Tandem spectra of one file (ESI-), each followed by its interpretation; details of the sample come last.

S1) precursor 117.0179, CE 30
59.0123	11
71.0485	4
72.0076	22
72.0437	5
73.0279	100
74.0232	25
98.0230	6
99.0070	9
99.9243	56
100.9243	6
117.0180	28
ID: Mass differences fit CO2 to 73.0279. Small ions: 73.0279 C3H5O2-, 72.0076 C2H2NO2-, 59.0123 C2H3O2-. No confident formula. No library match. The spectrum may be mixed. tR 4.2 min.

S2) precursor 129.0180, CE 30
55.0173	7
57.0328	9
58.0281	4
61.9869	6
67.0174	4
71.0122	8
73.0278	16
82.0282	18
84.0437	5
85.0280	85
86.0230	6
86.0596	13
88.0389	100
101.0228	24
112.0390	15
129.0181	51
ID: Composition C5H5O4-; not identified further. A better scan would help confirm this. The spectrum may be mixed. tR 4.2 min.

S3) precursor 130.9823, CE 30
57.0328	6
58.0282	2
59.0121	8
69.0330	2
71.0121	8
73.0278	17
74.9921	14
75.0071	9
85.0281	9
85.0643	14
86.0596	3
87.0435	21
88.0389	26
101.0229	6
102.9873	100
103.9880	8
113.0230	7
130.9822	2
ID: Mass differences fit CO to 102.9873. No confident formula. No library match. The spectrum may be mixed. tR 4.2 min.

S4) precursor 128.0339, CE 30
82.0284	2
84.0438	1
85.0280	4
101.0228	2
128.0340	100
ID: Composition C5H6NO3-; not identified further. A better scan would help confirm this. tR 4.4 min.
Fragment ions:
- 82.0284 C4H4NO- (CH2O2 lost)
- 84.0438 C4H6NO- (CO2 lost)
- 85.0280 C4H5O2- (HNCO lost)
- 101.0228 C4H5O3- (HCN lost)
- 128.0340 C5H6NO3- precursor

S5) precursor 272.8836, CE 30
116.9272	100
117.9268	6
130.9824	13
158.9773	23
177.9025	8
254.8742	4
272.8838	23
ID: Likely inorganic or metal-containing ion. tR 4.2 min.

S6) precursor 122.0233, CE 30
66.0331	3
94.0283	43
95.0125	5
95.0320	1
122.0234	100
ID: C6H4NO2-; most likely C6H5NO2 as [M-H]-. No structure assigned. tR 4.5 min.
Fragment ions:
- 66.0331 C4H4N- (C2O2 lost)
- 94.0283 C5H4NO- (CO lost)
- 95.0125 C5H3O2- (HCN lost)
- 122.0234 C6H4NO2- precursor

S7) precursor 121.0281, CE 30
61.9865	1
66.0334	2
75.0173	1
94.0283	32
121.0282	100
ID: Ion formula probably C7H5O2-. Possibly formed in the source. tR 4.2 min.

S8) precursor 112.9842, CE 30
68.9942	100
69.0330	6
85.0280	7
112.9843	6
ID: [M-H]- of C2HF3O2, probably Trifluoroacetic acid, O=C(O)C(F)(F)F. tR 4.2 min.
Fragment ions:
- 68.9942 CF3- (CO2 lost)
- 112.9843 C2F3O2- precursor
Ranked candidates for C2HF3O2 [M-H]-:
- Trifluoroacetic acid, O=C(O)C(F)(F)F, p=82%
- something else, p=18%

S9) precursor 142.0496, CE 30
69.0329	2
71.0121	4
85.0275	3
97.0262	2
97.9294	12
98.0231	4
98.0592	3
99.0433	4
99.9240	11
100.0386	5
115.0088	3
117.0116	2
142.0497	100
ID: Ion formula probably C6H8NO3-. tR 4.4 min.

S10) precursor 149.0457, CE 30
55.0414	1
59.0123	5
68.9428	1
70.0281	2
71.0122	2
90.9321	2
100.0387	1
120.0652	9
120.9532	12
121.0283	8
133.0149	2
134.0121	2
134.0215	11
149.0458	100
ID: Ion formula probably C5H9O5-. This ion alone may not settle the call. tR 4.3 min.

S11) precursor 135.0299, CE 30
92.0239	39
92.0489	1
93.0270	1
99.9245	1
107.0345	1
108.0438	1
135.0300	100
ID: Composition C5H3N4O-; not identified further. Class: Imidazopyrimidines. A better scan would help confirm this. tR 4.5 min.
Fragment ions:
- 92.0239 C4H2N3- (HNCO lost)
- 135.0300 C5H3N4O- precursor

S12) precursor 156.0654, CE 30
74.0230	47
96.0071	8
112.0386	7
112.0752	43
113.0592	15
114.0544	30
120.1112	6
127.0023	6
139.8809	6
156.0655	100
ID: Ion formula probably C7H10NO3-. tR 4.2 min.
Fragment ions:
- 74.0230 C2H4NO2- (C5H6O lost)
- 96.0071 C4H2NO2- (C3H8O lost)
- 112.0386 C5H6NO2- (C2H4O lost)
- 112.0752 C6H10NO- (CO2 lost)
- 113.0592 C6H9O2- (HNCO lost)
- 114.0544 C5H8NO2- (C2H2O lost)
- 156.0655 C7H10NO3- precursor

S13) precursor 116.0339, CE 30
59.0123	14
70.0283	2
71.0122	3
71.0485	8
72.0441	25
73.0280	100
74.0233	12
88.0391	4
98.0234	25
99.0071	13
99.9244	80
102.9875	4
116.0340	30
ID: Mass differences fit HNCO to 73.0280. Small ions: 74.0233 C2H4NO2-, 73.0280 C3H5O2-, 72.0441 C3H6NO-, 59.0123 C2H3O2-. No confident formula. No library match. The spectrum may be mixed. tR 4.3 min.

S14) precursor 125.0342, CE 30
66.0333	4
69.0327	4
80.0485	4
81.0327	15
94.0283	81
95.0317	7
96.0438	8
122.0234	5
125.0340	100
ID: C5H5N2O2-; most likely C5H6N2O2 as [M-H]-. No structure assigned. tR 4.2 min.

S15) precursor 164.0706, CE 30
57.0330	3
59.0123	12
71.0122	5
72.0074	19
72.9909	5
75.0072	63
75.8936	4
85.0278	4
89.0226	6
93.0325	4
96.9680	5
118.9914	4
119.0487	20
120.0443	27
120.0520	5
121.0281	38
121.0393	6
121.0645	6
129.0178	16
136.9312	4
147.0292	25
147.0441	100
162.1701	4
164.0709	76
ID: Likely Phenylalanine, NC(Cc1ccccc1)C(=O)O or a close isomer (C9H11NO2, [M-H]-). tR 4.2 min.
Fragment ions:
- 59.0123 C2H3O2-
- 71.0122 C3H3O2- (C6H7N lost)
- 72.0074 C2H2NO2- (C7H8 lost)
- 85.0278 C4H5O2- (C5H5N lost)
- 93.0325 C6H5O- (C3H5NO lost)
- 119.0487 C8H7O- (CH3NO lost)
- 120.0443 C7H6NO- (C2H4O lost)
- 121.0281 C7H5O2- (C2H5N lost)
- 121.0645 C8H9O- (HNCO lost)
- 147.0441 C9H7O2- (NH3 lost)
- 164.0709 C9H10NO2- precursor
Ranked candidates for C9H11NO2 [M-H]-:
- Phenylalanine, NC(Cc1ccccc1)C(=O)O, p=48%
- something else, p=52%

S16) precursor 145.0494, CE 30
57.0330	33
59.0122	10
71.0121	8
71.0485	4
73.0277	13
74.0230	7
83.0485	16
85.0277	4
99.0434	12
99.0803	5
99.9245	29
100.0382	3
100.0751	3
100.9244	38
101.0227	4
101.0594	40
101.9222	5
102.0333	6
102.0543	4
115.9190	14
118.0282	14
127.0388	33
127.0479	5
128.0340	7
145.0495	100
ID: Mass differences fit H2O to 127.0388, CO2 to 101.0594, CH2O2 to 99.0434, C2H4O2 to 85.0277. Small ions: 74.0230 C2H4NO2-, 73.0277 C3H5O2-, 71.0121 C3H3O2-, 59.0122 C2H3O2-, 57.0330 C3H5O-. No confident formula. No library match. tR 4.3 min.

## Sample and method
Organism or sample type: Mus musculus
Instrument: Thermo Q Exactive Orbitrap
Method: negative mode
Strain: C57BL/6
Time: day 21 after surgery
Material: kidney
Treatment: unilateral ischemia-reperfusion (UIR)
Project: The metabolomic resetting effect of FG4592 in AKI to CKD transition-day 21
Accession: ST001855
